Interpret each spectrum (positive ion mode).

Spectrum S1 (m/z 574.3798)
{"moz": [143.1062, 574.3784, 557.3552, 133.0864, 558.3567, 144.1087, 275.1879, 571.2220, 572.3705, 477.1418], "RelativeIntensity": [999, 782, 217, 152, 100, 62, 36, 36, 28, 28], "ion": ["C8H15O2+", "C26H56NO12+ precursor", "C26H53O12+", "C6H13O3+", "", "", "", "", "", ""]}
Assignment: Tentatively CCCCCC(=O)OCCOCCOCCOCCOCCOCCOCCOCCOCCOCCO (C26H52O12, [M+NH4]+). Class: Fatty Acyls. (p = 0.68). Eluted at 259 s.
Chance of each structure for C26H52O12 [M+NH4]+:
- CCCCCC(=O)OCCOCCOCCOCCOCCOCCOCCOCCOCCOCCO 68%
- CCC(C)(C)C(=O)OCCOCCOCCOCCOCCOCCOCCOCCOCCOCCO 4%
- not listed 28%

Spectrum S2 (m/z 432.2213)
{"moz": [295.1539, 235.1330, 414.3377, 117.0683, 236.1373, 432.2273, 296.1592, 253.1974, 175.1083, 395.3044], "RelativeIntensity": [999, 908, 158, 147, 131, 121, 118, 115, 102, 99], "ion": ["C16H23O5+", "C14H19O3+", "", "", "", "", "", "", "", ""]}
Assignment: Best ion formula, uncertain: C20H34NO9+. This scan alone may not settle the call. (p = 0.88). Eluted at 254 s.

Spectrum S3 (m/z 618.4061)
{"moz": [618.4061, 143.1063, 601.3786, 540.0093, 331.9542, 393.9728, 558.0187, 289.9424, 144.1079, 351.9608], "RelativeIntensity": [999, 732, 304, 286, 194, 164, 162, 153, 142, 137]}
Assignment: Likely formula C28H56O13 ([M+NH4]+, ion C28H60NO13+). Eluted at 263 s.

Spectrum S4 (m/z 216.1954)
{"moz": [216.1959, 174.1847, 156.1752, 198.1883, 175.1918, 116.9925, 132.8866, 175.9935, 151.9814, 149.9422], "RelativeIntensity": [999, 723, 127, 90, 79, 75, 37, 37, 34, 31], "ion": ["C12H26NO2+ precursor", "C10H24NO+", "C10H22N+", "", "", "", "", "", "", ""]}
Assignment: Likely formula C12H25NO2 ([M+H]+, ion C12H26NO2+). This scan alone may not settle the call. (p = 0.91). Eluted at 268 s.
Chance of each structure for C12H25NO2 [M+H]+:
- CC(=O)NCCCCCCCCCCO (in silico) 9%
- CCCCCCCCN(CCO)C(C)=O (in silico) 5%
- not listed 86%

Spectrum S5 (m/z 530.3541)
{"moz": [143.1074, 530.3538, 513.3282, 514.3311, 133.0868, 275.1855, 334.0141, 99.0793, 144.1102, 319.2112], "RelativeIntensity": [999, 399, 260, 92, 54, 42, 39, 37, 37, 37], "ion": ["C8H15O2+", "C24H52NO11+ precursor", "C24H49O11+", "", "", "C14H27O5+", "", "", "", ""]}
Assignment: Tentatively CCCCCC(=O)OCCOCCOCCOCCOCCOCCOCCOCCOCCO (C24H48O11, [M+NH4]+). Class: Fatty Acyls. (p = 0.68). Eluted at 257 s.
Chance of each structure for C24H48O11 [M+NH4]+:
- CCCCCC(=O)OCCOCCOCCOCCOCCOCCOCCOCCOCCO 68%
- not listed 32%

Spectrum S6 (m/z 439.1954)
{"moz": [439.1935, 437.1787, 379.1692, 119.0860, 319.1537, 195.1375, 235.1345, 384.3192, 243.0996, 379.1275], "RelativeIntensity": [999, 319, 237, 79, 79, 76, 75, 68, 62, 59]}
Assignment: Best ion formula, uncertain: C20H32NaO9+. This scan alone may not settle the call. Eluted at 259 s.

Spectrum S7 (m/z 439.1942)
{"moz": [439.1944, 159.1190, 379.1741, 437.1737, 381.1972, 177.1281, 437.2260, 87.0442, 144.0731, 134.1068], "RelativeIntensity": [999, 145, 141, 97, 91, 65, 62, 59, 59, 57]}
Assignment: Best ion formula, uncertain: C20H32NaO9+. This scan alone may not settle the call. Eluted at 258 s.

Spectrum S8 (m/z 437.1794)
{"moz": [437.1768, 235.1314, 377.1571, 175.1153, 317.1380, 378.1560, 399.2837, 379.1778, 123.0375, 247.1704], "RelativeIntensity": [999, 272, 251, 75, 75, 59, 58, 55, 49, 47], "ion": ["C20H30NaO9+ precursor", "", "C18H26NaO7+", "", "C18H21O5+", "", "", "", "", ""]}
Assignment: Best ion formula, uncertain: C20H30NaO9+. This scan alone may not settle the call. (p = 0.90). Eluted at 256 s.

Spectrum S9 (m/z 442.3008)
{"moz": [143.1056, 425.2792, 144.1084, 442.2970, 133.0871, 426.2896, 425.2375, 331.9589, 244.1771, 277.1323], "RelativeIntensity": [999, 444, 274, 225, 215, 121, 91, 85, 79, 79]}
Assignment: Composition C20H44NO9+; not identified further. This scan alone may not settle the call. Eluted at 254 s.

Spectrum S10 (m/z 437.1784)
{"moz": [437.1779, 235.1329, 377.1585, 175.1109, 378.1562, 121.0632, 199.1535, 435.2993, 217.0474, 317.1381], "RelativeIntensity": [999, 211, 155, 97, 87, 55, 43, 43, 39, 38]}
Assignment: Best ion formula, uncertain: C20H30NaO9+. This scan alone may not settle the call. Eluted at 255 s.

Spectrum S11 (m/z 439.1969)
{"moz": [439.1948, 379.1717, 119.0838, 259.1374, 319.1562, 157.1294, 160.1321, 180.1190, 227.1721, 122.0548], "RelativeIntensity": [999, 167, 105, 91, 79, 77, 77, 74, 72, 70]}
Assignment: Best ion formula, uncertain: C20H32NaO9+. This scan alone may not settle the call. Eluted at 273 s.

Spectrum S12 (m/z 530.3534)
{"moz": [143.1057, 530.3530, 513.3264, 133.0859, 514.3301, 89.0584, 177.1086, 275.1827, 144.1101, 528.3126], "RelativeIntensity": [999, 728, 470, 212, 122, 63, 62, 62, 49, 44], "ion": ["C8H15O2+", "C24H52NO11+ precursor", "C24H49O11+", "C6H13O3+", "", "", "", "", "", ""]}
Assignment: Likely formula C24H48O11 ([M+NH4]+, ion C24H52NO11+). Class: Fatty Acyls. This scan alone may not settle the call. (p = 0.92). Eluted at 258 s.
Chance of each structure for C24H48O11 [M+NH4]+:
- CCCCCC(=O)OCCOCCOCCOCCOCCOCCOCCOCCOCCO 39%
- CCC(C)CC(=O)OCCOCCOCCOCCOCCOCCOCCOCCOCCO (in silico) 6%
- not listed 55%

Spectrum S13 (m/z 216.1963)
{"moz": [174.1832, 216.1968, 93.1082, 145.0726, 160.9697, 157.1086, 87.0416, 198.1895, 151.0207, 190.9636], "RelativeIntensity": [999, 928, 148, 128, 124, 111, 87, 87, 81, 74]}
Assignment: Composition C12H26NO2+; not identified further. This scan alone may not settle the call. Much of the strong signal is not assigned to this ion. Eluted at 270 s.

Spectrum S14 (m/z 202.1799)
{"moz": [202.1796, 174.1842, 184.1696, 175.1904, 151.0517, 177.9800, 148.0464, 136.9244, 136.9504, 165.9440], "RelativeIntensity": [999, 170, 93, 32, 19, 16, 16, 13, 13, 12], "ion": ["C11H24NO2+ precursor", "C10H24NO+", "C11H22NO+", "", "", "", "", "", "", ""]}
Assignment: Likely formula C11H23NO2 ([M+H]+, ion C11H24NO2+). This scan alone may not settle the call. (p = 0.88). Eluted at 260 s.

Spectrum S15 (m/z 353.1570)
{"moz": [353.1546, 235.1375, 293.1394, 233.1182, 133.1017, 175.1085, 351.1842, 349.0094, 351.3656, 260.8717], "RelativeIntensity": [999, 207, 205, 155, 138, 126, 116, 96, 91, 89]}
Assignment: Best ion formula, uncertain: C16H26NaO7+. Eluted at 255 s.

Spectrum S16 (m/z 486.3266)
{"moz": [143.1068, 486.3289, 469.3017, 144.1099, 133.0862, 471.3031, 89.0567, 470.2989, 122.1504, 311.0713], "RelativeIntensity": [999, 390, 268, 144, 118, 118, 72, 71, 59, 48], "ion": ["C8H15O2+", "C22H48NO10+ precursor", "C22H45O10+", "", "C6H13O3+", "", "", "", "", ""]}
Assignment: Best ion formula, uncertain: C22H48NO10+. This ion alone may not settle the call. (p = 0.81). Eluted at 257 s.

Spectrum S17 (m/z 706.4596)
{"moz": [143.1058, 706.4593, 89.0594, 177.1147, 689.4344, 361.7006, 135.1157, 639.1031, 131.0696, 220.1055], "RelativeIntensity": [999, 978, 277, 197, 184, 123, 105, 105, 101, 95], "ion": ["C8H15O2+", "C32H68NO15+ precursor", "C4H9O2+", "C11H15NO+•", "C32H65O15+", "", "C10H15+", "", "C6H11O3+", ""]}
Assignment: Best ion formula, uncertain: C32H68NO15+. This scan alone may not settle the call. (p = 0.81). Eluted at 267 s.

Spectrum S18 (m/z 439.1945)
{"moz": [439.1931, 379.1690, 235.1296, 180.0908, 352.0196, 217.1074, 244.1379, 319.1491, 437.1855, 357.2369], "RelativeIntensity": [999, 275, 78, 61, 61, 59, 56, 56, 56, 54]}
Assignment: Best ion formula, uncertain: C20H32NaO9+. This scan alone may not settle the call. Eluted at 260 s.

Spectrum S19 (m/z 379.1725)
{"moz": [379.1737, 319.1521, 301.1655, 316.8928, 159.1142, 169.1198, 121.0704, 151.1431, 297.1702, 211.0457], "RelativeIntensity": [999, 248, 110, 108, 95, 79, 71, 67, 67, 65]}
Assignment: Best ion formula, uncertain: C18H28NaO7+. Eluted at 270 s.

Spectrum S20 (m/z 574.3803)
{"moz": [143.1064, 574.3781, 557.3547, 133.0861, 144.1087, 89.0583, 177.1088, 558.3447, 558.3814, 87.0420], "RelativeIntensity": [999, 650, 373, 226, 189, 137, 68, 51, 48, 45], "ion": ["C8H15O2+", "C26H56NO12+ precursor", "C26H53O12+", "C6H13O3+", "", "", "", "C25H52NO12+", "", ""]}
Assignment: Tentatively CCCCCC(=O)OCCOCCOCCOCCOCCOCCOCCOCCOCCOCCO (C26H52O12, [M+NH4]+). Class: Fatty Acyls. (p = 0.66). Eluted at 261 s.
Chance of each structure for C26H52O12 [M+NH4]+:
- CCCCCC(=O)OCCOCCOCCOCCOCCOCCOCCOCCOCCOCCO 66%
- CCC(C)(C)C(=O)OCCOCCOCCOCCOCCOCCOCCOCCOCCOCCO 4%
- not listed 30%

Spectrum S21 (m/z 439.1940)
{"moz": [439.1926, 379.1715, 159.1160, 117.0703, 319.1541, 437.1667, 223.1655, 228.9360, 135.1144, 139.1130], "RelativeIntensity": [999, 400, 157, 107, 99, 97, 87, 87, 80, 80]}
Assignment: Best ion formula, uncertain: C20H32NaO9+. Eluted at 272 s.

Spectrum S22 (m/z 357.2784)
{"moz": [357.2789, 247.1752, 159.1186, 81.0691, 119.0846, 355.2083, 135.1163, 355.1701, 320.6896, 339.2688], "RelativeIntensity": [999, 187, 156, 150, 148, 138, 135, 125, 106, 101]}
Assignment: Best ion formula, uncertain: C24H37O2+. Eluted at 263 s.

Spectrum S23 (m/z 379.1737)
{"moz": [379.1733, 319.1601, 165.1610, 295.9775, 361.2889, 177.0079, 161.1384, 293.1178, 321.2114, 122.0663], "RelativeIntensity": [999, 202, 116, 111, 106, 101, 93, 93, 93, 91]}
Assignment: Composition C18H28NaO7+; not identified further. This scan alone may not settle the call. Eluted at 274 s.

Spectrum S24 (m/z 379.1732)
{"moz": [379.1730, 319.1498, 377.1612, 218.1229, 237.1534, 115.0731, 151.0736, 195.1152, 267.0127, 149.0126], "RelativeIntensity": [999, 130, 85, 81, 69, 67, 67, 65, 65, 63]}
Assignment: Best ion formula, uncertain: C20H27O7+. This scan alone may not settle the call. Eluted at 273 s.

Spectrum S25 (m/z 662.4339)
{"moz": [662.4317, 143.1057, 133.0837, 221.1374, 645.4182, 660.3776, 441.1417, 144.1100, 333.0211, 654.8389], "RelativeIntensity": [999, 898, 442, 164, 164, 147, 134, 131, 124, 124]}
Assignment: Composition C30H64NO14+; not identified further. This scan alone may not settle the call. Eluted at 266 s.

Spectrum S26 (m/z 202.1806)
{"moz": [202.1804, 174.1854, 184.1709, 185.1815, 156.1750, 175.0578, 177.9648, 141.1216, 184.2076, 102.0910], "RelativeIntensity": [999, 407, 166, 56, 45, 44, 42, 41, 40, 39], "ion": ["C11H24NO2+ precursor", "C10H24NO+", "", "", "C10H22N+", "", "", "", "", "C5H12NO+"]}
Assignment: Likely formula C11H23NO2 ([M+H]+, ion C11H24NO2+). This scan alone may not settle the call. (p = 0.90). Eluted at 262 s.

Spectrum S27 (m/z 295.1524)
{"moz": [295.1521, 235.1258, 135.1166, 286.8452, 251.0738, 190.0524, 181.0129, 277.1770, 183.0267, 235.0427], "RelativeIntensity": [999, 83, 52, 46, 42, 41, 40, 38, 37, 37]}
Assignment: Composition C14H24NaO5+; not identified further. This scan alone may not settle the call. Eluted at 260 s.

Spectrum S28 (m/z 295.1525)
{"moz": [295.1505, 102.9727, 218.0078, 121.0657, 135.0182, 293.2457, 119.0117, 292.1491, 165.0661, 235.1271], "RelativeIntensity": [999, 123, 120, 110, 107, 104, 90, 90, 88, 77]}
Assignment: Best ion formula, uncertain: C14H24NaO5+. This scan alone may not settle the call. Eluted at 271 s.

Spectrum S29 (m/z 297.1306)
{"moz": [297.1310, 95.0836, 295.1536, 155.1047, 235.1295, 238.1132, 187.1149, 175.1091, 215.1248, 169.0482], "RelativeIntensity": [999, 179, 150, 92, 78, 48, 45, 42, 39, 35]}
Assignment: Composition C13H22NaO6+; not identified further. This scan alone may not settle the call. Eluted at 257 s.

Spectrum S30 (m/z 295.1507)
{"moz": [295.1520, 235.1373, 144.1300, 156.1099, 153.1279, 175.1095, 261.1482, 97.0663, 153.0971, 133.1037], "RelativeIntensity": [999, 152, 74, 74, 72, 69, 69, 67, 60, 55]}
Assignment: Best ion formula, uncertain: C14H24NaO5+. This scan alone may not settle the call. Eluted at 262 s.

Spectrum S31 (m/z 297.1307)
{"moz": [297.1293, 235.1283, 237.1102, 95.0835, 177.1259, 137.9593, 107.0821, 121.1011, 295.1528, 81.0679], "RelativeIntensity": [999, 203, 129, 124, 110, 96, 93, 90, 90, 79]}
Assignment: Composition C13H22NaO6+; not identified further. This scan alone may not settle the call. Eluted at 256 s.

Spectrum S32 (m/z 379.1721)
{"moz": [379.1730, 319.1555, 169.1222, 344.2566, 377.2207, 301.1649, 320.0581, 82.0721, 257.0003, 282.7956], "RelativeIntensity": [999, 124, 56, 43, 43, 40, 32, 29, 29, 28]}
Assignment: Composition C18H28NaO7+; not identified further. This scan alone may not settle the call. Eluted at 272 s.

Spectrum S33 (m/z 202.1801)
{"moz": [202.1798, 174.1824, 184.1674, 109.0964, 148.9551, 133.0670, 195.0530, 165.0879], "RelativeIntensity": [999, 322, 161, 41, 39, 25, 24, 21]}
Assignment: Composition C11H24NO2+; not identified further. This scan alone may not settle the call. Eluted at 260 s.

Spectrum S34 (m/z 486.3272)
{"moz": [143.1064, 486.3253, 469.3015, 144.1097, 470.3038, 89.0578, 133.0859, 134.0896, 178.1130, 215.1316], "RelativeIntensity": [999, 279, 251, 108, 99, 63, 48, 31, 30, 27], "ion": ["C8H15O2+", "C22H48NO10+ precursor", "C22H45O10+", "", "", "", "C6H13O3+", "", "", ""]}
Assignment: Best ion formula, uncertain: C22H48NO10+. This ion alone may not settle the call. (p = 0.82). Eluted at 255 s.

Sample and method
Species: Homo sapiens
MS platform: maXis impact HD
Material: stool (fecal swab)
Method: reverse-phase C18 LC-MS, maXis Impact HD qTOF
Extract: 90% ethanol-water
Dataset: American Gut Phase 1 - Metabolomics
